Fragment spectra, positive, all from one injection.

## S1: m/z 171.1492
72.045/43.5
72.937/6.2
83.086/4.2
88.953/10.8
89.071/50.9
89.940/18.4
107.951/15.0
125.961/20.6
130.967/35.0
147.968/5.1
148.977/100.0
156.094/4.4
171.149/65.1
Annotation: Ion formula probably C9H19N2O+. It comes off at 4.0 min.

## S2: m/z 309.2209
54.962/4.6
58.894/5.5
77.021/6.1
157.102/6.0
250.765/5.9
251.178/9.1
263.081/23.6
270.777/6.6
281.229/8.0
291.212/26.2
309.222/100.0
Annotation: Ion formula probably C22H29O+. This scan alone may not settle the call. It comes off at 4.0 min.

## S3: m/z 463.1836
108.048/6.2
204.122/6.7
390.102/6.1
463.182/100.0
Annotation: Composition C24H28N2NaO6+; not identified further. Another ion of the same compound would help confirm this. It comes off at 4.0 min.

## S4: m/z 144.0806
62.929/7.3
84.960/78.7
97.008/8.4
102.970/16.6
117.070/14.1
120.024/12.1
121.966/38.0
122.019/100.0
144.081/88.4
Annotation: Likely inorganic or metal-containing ion. This scan alone may not settle the call. Estimated probability 0.78. It comes off at 4.2 min.

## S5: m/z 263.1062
62.052/4.1
75.996/4.0
121.022/4.6
135.044/6.9 [C8H7O2+]
216.147/7.5
217.101/5.7 [C17H13+]
220.089/5.8 [C16H12O+•]
235.075/4.7 [C16H11O2+]
244.141/19.7
245.097/39.4 [C18H13O+]
246.100/6.5
263.106/100.0 [C18H15O2+ (precursor)]
Annotation: Ion formula probably C18H15O2+. Estimated probability 0.71. It comes off at 4.3 min.
Ranked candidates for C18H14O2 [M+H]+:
  2,5-diphenylbenzene-1,4-diol, Oc1cc(-c2ccccc2)c(O)cc1-c1ccccc1 (10%)
  CC1c2ccccc2C=C2OC1C(=O)c1ccccc12 (5%)
  1,2-dihydrochrysene-1,2-diol, OC1C=Cc2c(ccc3c2ccc2ccccc23)C1O (5%)
  other (80%)

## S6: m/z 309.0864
206.084/6.4
263.081/100.0 [C16H11N2O2+]
264.085/6.4
281.092/42.6 [C16H13N2O3+]
309.086/89.3 [C17H13N2O4+ (precursor)]
Annotation: [M+H]+ of C17H12N2O4, probably Flazin, O=C(O)c1cc2c([nH]c3ccccc32)c(-c2ccc(CO)o2)n1. Estimated probability 0.76. It comes off at 3.8 min.
Ranked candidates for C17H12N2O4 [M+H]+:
  Flazin, O=C(O)c1cc2c([nH]c3ccccc32)c(-c2ccc(CO)o2)n1 (76%)
  other (24%)

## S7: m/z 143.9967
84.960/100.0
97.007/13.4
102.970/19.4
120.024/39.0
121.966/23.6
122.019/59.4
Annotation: Likely inorganic or metal-containing ion. This scan alone may not settle the call. Estimated probability 0.78. It comes off at 3.8 min.

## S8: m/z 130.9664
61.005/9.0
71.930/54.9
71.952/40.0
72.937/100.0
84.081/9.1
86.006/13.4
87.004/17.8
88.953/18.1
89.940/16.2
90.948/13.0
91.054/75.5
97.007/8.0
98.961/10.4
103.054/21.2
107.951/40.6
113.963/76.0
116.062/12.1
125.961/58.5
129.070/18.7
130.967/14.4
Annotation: Likely inorganic or metal-containing ion. Estimated probability 0.80. It comes off at 4.2 min.

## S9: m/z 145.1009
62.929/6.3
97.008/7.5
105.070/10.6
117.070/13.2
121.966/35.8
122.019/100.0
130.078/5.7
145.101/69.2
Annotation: Composition C11H13+; not identified further. May be an in-source fragment. Much of the strong signal is not assigned to this ion. It comes off at 4.1 min.

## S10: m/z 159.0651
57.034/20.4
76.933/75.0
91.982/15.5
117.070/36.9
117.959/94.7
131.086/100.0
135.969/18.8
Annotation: Ion formula probably C7H11O4+. This scan alone may not settle the call. It comes off at 4.2 min.

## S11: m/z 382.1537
182.049/66.9 [C6H8N5S+]
194.049/38.8
250.112/100.0 [C11H16N5S+ (piece *n1cnc2c(NCC=C(C)C)nc(SC)nc21)]
284.105/4.1
382.154/36.7 [C16H24N5O4S+ (precursor)]
Annotation: [M+H]+ of C16H23N5O4S, probably CSc1nc(NCC=C(C)C)c2ncn(C3OC(CO)C(O)C3O)c2n1. Estimated probability 0.77. It comes off at 4.3 min.
Ranked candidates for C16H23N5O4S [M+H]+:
  CSc1nc(NCC=C(C)C)c2ncn(C3OC(CO)C(O)C3O)c2n1 (77%)
  other (23%)

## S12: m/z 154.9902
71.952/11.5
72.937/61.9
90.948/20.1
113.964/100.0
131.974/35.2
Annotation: Likely inorganic or metal-containing ion. Estimated probability 0.80. It comes off at 3.9 min.

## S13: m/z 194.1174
58.066/20.6 [C3H8N+]
71.952/17.7
107.049/2.7 [C7H7O+]
111.968/5.7
112.978/5.2
129.979/2.7
130.989/5.6
135.044/65.1 [C8H7O2+]
136.047/2.8
194.117/100.0 [C11H16NO2+ (precursor)]
Annotation: Ion C11H16NO2+, likely [M]+ of C11H16NO2; structure open. Estimated probability 0.81. It comes off at 4.2 min.
Ranked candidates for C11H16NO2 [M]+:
  (4-carboxyphenyl)methyl-trimethylazanium, C[N+](C)(C)Cc1ccc(C(=O)O)cc1 (48%)
  (3-carboxyphenyl)methyl-trimethylazanium, C[N+](C)(C)Cc1cccc(C(=O)O)c1 (3%)
  other (49%)

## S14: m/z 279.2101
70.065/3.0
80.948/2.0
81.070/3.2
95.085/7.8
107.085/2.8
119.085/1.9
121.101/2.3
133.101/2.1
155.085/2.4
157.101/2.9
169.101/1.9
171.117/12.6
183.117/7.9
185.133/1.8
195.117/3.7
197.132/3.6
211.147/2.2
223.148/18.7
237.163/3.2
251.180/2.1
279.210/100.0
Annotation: Losses from the precursor: C2H4 to 251.180, C3H6 to 237.163, C4H8 to 223.148, C5H8 to 211.147. Fragments with one fitting formula: 171.117 C13H15+, 169.101 C13H13+, 157.101 C12H13+, 155.085 C12H11+, 133.101 C10H13+, 121.101 C9H13+, 119.085 C9H11+, 107.085 C8H11+, 95.085 C7H11+, 81.070 C6H9+, 70.065 C4H8N+. Often a marker: 70.065 (proline immonium); isomers are possible. No formula scored well. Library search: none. It comes off at 4.0 min.

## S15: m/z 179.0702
56.965/38.9
91.054/5.5 [C7H7+ benzyl/tropylium]
97.991/26.7
116.002/17.1
119.049/20.7 [C8H7O+ (piece *C=Cc1ccc(O)cc1)]
134.012/9.8
147.044/100.0 [C9H7O2+ coumaroyl acylium]
Annotation: [M+H]+ of C10H10O3, probably Methyl 4-hydroxycinnamate, COC(=O)C=Cc1ccc(O)cc1. Likely class: Cinnamic acids and derivatives. Estimated probability 0.72. It comes off at 3.8 min.
Ranked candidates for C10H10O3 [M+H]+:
  Methyl 4-hydroxycinnamate, COC(=O)C=Cc1ccc(O)cc1 (72%)
  other (28%)

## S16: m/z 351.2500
81.070/24.8 [C6H9+]
93.070/10.4 [C7H9+]
95.085/43.7 [C7H11+]
107.085/32.4 [C8H11+]
109.101/24.0 [C8H13+]
121.101/22.1 [C9H13+]
131.085/10.4 [C10H11+]
135.117/54.1 [C10H15+]
145.102/12.6 [C11H13+]
147.117/20.5 [C11H15+]
149.132/41.7 [C11H17+]
159.117/10.7 [C12H15+]
161.133/23.4 [C12H17+]
175.148/25.8 [C13H19+]
229.195/12.8 [C17H25+]
255.211/23.6 [C19H27+]
273.220/24.5 [C19H29O+]
289.215/100.0 [C19H29O2+]
297.222/10.4 [C21H29O+]
315.231/88.2 [C21H31O2+]
333.243/81.0 [C21H33O3+]
351.255/43.2 [C21H35O4+ (precursor)]
Annotation: Ion formula probably C21H35O4+. Estimated probability 0.80. It comes off at 4.3 min.

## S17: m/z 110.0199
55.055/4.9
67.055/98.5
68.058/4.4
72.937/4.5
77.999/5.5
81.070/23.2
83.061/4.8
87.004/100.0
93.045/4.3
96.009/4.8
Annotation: Likely magnesium adduct ion: MgC2H4N3O+. This scan alone may not settle the call. Estimated probability 0.90. It comes off at 4.2 min.

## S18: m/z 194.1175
58.066/15.6 [C3H8N+]
71.952/15.4
107.049/2.6 [C7H7O+]
111.968/4.6
112.978/4.4
130.989/6.3
135.044/63.6 [C8H7O2+]
136.047/3.1
194.117/100.0 [C11H16NO2+ (precursor)]
Annotation: Ion C11H16NO2+, likely [M]+ of C11H16NO2; structure open. Estimated probability 0.81. It comes off at 3.8 min.
Ranked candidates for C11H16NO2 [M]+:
  (4-carboxyphenyl)methyl-trimethylazanium, C[N+](C)(C)Cc1ccc(C(=O)O)cc1 (48%)
  (3-carboxyphenyl)methyl-trimethylazanium, C[N+](C)(C)Cc1cccc(C(=O)O)c1 (3%)
  other (49%)

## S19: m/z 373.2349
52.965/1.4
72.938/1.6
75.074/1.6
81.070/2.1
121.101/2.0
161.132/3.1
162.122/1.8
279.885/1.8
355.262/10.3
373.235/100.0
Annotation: Ion formula probably C21H34NaO4+. This scan alone may not settle the call. It comes off at 4.1 min.

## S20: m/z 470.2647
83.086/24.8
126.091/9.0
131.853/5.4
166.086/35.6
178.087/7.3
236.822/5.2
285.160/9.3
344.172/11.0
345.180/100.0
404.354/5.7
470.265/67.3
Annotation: Fragments with one fitting formula: 83.086 C6H11+. Candidate ion formulas, none certain: C26H36N3O5+ 0.49. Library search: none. It comes off at 3.9 min.

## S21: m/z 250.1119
69.070/12.2 [C5H9+]
182.049/100.0 [C6H8N5S+]
194.049/15.2 [C7H8N5S+]
250.112/46.1 [C11H16N5S+ (precursor)]
Annotation: Tentatively N-(3-methylbut-2-enyl)-2-methylsulfanyl-7H-purin-6-amine, CSc1nc(NCC=C(C)C)c2[nH]cnc2n1 (C11H15N5S, [M+H]+). Estimated probability 0.62. It comes off at 4.2 min.
Ranked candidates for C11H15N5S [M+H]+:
  N-(3-methylbut-2-enyl)-2-methylsulfanyl-7H-purin-6-amine, CSc1nc(NCC=C(C)C)c2[nH]cnc2n1 (62%)
  other (38%)

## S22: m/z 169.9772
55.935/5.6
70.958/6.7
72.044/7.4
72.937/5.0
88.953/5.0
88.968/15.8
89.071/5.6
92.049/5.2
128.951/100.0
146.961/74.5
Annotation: Likely inorganic or metal-containing ion. Estimated probability 0.80. It comes off at 4.1 min.

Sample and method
Species: Rattus
Acquired on: Q Exactive
Preparation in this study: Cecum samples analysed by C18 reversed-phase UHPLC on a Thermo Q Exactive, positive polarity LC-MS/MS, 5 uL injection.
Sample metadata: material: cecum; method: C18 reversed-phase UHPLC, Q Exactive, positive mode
Title: SEED - Rat Cecum
